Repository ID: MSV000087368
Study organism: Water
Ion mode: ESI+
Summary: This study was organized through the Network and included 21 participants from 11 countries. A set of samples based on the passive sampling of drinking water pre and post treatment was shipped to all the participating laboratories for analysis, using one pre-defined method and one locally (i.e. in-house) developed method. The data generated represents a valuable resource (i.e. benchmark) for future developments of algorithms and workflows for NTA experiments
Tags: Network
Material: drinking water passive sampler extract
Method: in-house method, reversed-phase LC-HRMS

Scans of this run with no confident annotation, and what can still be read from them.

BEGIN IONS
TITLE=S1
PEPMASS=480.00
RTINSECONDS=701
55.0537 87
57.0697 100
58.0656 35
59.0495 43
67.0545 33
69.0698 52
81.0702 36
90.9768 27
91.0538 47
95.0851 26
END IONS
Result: Fragments with one fitting formula: 81.0702 C6H9+, 69.0698 C5H9+, 67.0545 C5H7+, 59.0495 C3H7O+, 58.0656 C3H8N+, 57.0697 C4H9+.

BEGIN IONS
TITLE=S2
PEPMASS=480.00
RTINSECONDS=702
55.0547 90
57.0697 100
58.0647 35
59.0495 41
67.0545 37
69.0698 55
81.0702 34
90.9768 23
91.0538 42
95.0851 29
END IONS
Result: Fragments with one fitting formula: 81.0702 C6H9+, 69.0698 C5H9+, 67.0545 C5H7+, 59.0495 C3H7O+, 57.0697 C4H9+, 55.0547 C4H7+.

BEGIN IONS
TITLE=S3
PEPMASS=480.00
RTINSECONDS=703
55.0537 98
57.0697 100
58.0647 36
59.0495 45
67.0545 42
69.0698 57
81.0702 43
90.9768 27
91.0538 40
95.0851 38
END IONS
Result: Fragments with one fitting formula: 81.0702 C6H9+, 69.0698 C5H9+, 67.0545 C5H7+, 59.0495 C3H7O+, 57.0697 C4H9+.
